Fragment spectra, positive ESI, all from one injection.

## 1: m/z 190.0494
116.051 88
124.971 19
129.949 29
144.048 76
162.054 469 C9H8NO2+ (CO lost)
163.026 19
163.054 29
165.975 23
167.980 25
172.038 21 C10H6NO2+ (H2O lost)
173.009 19
190.050 999 precursor
Assignment: Likely Kynurenic acid, O=C(O)c1cc(=O)c2ccccc2[nH]1 (C10H7NO3, [M+H]+). Likely class: Quinolines and derivatives. A better scan would help confirm this. Confidence 0.72. Elutes at 119 s.
Structure candidates for C10H7NO3 [M+H]+, most likely first: Kynurenic acid, O=C(O)c1cc(=O)c2ccccc2[nH]1 72% | something else 28%

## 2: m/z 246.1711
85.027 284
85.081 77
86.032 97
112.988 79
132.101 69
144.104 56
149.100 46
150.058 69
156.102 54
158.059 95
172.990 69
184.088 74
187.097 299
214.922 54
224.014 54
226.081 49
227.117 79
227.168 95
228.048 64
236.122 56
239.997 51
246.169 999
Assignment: Best ion formula, uncertain: C12H24NO4+. A better scan would help confirm this. Elutes at 128 s.

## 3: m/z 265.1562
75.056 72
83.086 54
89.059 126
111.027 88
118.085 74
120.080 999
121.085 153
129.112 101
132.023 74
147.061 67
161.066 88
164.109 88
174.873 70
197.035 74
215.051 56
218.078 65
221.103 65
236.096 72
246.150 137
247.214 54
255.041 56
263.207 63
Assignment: Fragments with one fitting formula: 89.059 C4H9O2+, 75.056 C2H7N2O+. No formula scored well. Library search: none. Elutes at 132 s.

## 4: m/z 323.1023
122.068 52
133.020 51
159.092 42 C10H11N2+
163.031 57
176.064 51
189.040 61
193.016 47
205.014 47
205.042 61
207.055 147 C13H7N2O+
216.080 58 C16H10N+
225.061 59
247.056 42
249.086 42
251.083 212
277.095 999 C17H13N2O2+ (CH2O2 lost)
278.102 75
289.982 55
295.109 113
299.061 51
304.047 44
321.145 54
Assignment: Best ion formula, uncertain: C18H15N2O4+. Confidence 0.59. Elutes at 114 s.

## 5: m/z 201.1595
75.062 23
84.956 27
86.095 137 C5H12N+
108.109 39
128.106 172 C7H14NO+ (C3H7NO lost)
128.950 35
129.067 24
129.110 47
141.051 33
142.123 217 C8H16NO+ (C2H5NO lost)
143.120 25
145.133 547 C7H17N2O+ (C3H4O lost)
146.134 41
147.011 33
159.148 169 C8H19N2O+ (C2H2O lost)
178.030 30
183.152 89
190.068 41
194.049 26
195.080 28
198.950 33
201.160 999 precursor
Assignment: C10H21N2O2+; most likely C10H20N2O2 as [M+H]+. No structure assigned. A better scan would help confirm this. Confidence 0.85. Elutes at 121 s.
Structure candidates for C10H20N2O2 [M+H]+, most likely first: CCC(=O)NCCCCCNC(C)=O (in silico) 11% | something else 89%

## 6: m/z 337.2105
180.099 999 C8H15NNaO2+
181.101 44
198.110 164 C8H17NNaO3+
303.145 44
335.168 110
Assignment: Best ion formula, uncertain: C16H30N2NaO4+. Confidence 0.60. Elutes at 138 s.

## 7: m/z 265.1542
84.083 86
89.056 78
103.054 71 C8H7+
108.066 68 C3H10NO3+
116.073 78
118.086 99 C5H12NO2+
120.081 999 C8H10N+
121.085 107
122.070 123
123.078 154
136.108 86
159.043 73
160.080 76
178.082 94
179.099 167
184.066 94
192.082 68
194.095 73
219.148 120 C13H19N2O+ (CH2O2 lost)
258.048 78
263.094 68
265.156 361 precursor
Assignment: C14H21N2O3+; most likely C14H20N2O3 as [M+H]+. No structure assigned. Likely class: Carboxylic acids and derivatives. Confidence 0.77. Elutes at 130 s.
Structure candidates for C14H20N2O3 [M+H]+, most likely first: Phenylalanylvaline, CC(C)C(NC(=O)C(N)Cc1ccccc1)C(=O)O 15% | something else 85%

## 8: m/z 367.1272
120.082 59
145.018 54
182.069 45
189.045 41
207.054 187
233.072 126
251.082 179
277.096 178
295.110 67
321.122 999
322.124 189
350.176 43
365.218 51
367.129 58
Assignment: Best ion formula, uncertain: C18H18F3N2O3+. A better scan would help confirm this. Elutes at 131 s.

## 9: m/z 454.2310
101.070 103 C4H9N2O+
111.062 55
114.056 84 C5H8NO2+
116.067 97
129.072 75
165.031 49
166.083 49
201.079 49
213.123 999 C10H17N2O3+
214.123 108 C14H16NO+
215.116 68 C13H15N2O+
224.061 49
236.089 44
242.110 77
339.162 55
373.183 73
390.216 43
394.095 52
402.221 48
429.068 48
452.125 123
454.236 128
Assignment: C20H32N5O7+; most likely C20H31N5O7 as [M+H]+. No structure assigned. A better scan would help confirm this. Confidence 0.88. Elutes at 128 s.
Structure candidates for C20H31N5O7 [M+H]+, most likely first: CC(=O)NC(C)C(=O)NC(CCC(N)=O)C(=O)N1CCCC1C(=O)N1CCCC1C(=O)O (in silico) 16% | something else 84%

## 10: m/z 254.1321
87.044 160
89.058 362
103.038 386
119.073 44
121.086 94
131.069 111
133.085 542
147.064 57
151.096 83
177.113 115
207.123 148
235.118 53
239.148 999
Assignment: No formula scored well. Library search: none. Elutes at 114 s.

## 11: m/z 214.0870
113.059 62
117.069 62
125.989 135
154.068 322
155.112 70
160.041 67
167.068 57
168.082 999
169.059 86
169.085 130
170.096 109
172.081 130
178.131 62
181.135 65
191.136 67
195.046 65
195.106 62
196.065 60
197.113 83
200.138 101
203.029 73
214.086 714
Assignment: Ion formula C13H12NO2+; adduct and structure open. A better scan would help confirm this. Elutes at 136 s.

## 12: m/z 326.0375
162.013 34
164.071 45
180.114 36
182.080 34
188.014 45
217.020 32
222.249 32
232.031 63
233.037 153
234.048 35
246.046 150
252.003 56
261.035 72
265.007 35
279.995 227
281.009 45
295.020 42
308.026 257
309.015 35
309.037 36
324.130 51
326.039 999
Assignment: Mass differences fit H2O to 308.026, C2H6O to 279.995. No formula scored well. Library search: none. Elutes at 125 s.

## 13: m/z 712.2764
126.054 426 C6H8NO2+
138.055 922 C7H8NO2+
168.064 484 C8H10NO3+
176.072 96
186.073 98
204.089 351 C11H12N2O2+•
216.084 82
276.105 246
307.128 91 C15H19N2O5+
345.011 77
361.259 91
419.165 999 C17H27N2O10+
420.171 239 C17H28N2O10+•
421.167 159
437.177 211 C20H27N3O8+•
438.187 80 C20H28N3O8+
440.508 77
674.194 77
694.278 402
695.266 241
708.332 82
712.274 108 precursor
Assignment: Best ion formula, uncertain: C28H46N3O18+. Confidence 0.54. Elutes at 121 s.
Structure candidates for C28H42N2O18 [M+NH4]+, most likely first: COCC1OC(OCC2OC(Oc3ccc([N+](=O)[O-])cc3)C(O)C(O)C2O)C(OC2OC(CO)C(O)C(O)C2NC(C)=O)C(O)C1OC 11% | something else 89%

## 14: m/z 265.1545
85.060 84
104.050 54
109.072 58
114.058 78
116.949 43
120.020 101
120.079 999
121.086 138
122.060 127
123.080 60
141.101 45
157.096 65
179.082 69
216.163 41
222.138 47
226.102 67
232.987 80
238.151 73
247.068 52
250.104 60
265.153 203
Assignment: C14H21N2O3+; most likely C14H20N2O3 as [M+H]+. No structure assigned. Elutes at 130 s.

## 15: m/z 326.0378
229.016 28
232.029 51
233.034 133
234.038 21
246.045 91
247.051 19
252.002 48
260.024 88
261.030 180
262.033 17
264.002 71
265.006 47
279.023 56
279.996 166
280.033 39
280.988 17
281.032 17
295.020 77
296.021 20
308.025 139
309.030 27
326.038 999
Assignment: Likely Urothion, CSc1c(C(O)CO)sc2nc3nc(N)[nH]c(=O)c3nc12 (C11H11N5O3S2, [M+H]+). Elutes at 126 s.

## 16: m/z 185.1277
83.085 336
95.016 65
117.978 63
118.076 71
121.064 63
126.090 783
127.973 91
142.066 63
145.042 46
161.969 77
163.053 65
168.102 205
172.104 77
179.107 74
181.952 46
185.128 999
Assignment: Best ion formula, uncertain: C9H17N2O2+. A better scan would help confirm this. Elutes at 132 s.

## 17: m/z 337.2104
180.099 999 C8H15NNaO2+
181.104 100
198.112 164 C10H16NO3+
335.167 55
Assignment: Best ion formula, uncertain: C16H30N2NaO4+. Confidence 0.60. Elutes at 138 s.

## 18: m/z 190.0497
116.047 67
144.044 126 C9H6NO+ (CH2O2 lost)
162.055 781 C9H8NO2+ (CO lost)
163.059 57
167.976 52
190.050 999 precursor
Assignment: C10H8NO3+; most likely C10H7NO3 as [M+H]+. No structure assigned. A better scan would help confirm this. Confidence 0.93. Elutes at 117 s.
Structure candidates for C10H7NO3 [M+H]+, most likely first: Kynurenic acid, O=C(O)c1cc(=O)c2ccccc2[nH]1 45% | 8-hydroxy-2-quinolinecarboxylic acid, O=C(O)c1ccc2cccc(O)c2n1 6% | something else 49%

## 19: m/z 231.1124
117.058 40
130.064 154 C9H8N+ indolylmethyl (quinolinium)
143.073 191 C10H9N+•
144.079 120
146.060 109 C9H8NO+ (C4H7NO lost)
154.064 56
157.089 77
158.095 999 C11H12N+ (C2H3NO2 lost)
159.101 54
167.074 47
168.080 177 C12H10N+ (CH5NO2 lost)
188.070 165 C11H10NO2+ (C2H5N lost)
214.086 300 C13H12NO2+ (NH3 lost)
231.113 499 precursor
Assignment: Likely Tetrahydroharman-3-carboxylic acid, CC1NC(C(=O)O)Cc2c1[nH]c1ccccc21 (C13H14N2O2, [M+H]+). Likely class: Harmala alkaloids. Confidence 0.72. Elutes at 133 s.
Structure candidates for C13H14N2O2 [M+H]+, most likely first: Tetrahydroharman-3-carboxylic acid, CC1NC(C(=O)O)Cc2c1[nH]c1ccccc21 72% | something else 28%

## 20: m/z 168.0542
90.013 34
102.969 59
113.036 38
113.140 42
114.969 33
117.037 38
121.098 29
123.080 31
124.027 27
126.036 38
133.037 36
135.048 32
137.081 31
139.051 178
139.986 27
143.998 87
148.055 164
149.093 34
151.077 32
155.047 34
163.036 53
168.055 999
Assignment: No formula scored well. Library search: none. Elutes at 134 s.

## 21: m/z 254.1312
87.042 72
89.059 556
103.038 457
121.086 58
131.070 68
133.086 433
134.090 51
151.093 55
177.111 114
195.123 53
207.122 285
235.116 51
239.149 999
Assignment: No formula scored well. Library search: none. Elutes at 115 s.

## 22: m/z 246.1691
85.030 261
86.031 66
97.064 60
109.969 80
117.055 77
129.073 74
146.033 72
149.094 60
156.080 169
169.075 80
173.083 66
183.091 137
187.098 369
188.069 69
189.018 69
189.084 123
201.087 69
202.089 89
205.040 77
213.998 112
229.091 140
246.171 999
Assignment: Best ion formula, uncertain: C12H24NO4+. A better scan would help confirm this. Elutes at 126 s.

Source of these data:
Organism or sample type: Homo sapiens
Mass spectrometer: maXis impact HD
Study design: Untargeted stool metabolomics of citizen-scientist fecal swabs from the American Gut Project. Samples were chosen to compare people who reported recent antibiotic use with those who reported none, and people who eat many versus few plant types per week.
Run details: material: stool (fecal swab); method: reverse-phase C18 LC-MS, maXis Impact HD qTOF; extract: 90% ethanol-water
Project: American Gut Phase 1 - Metabolomics
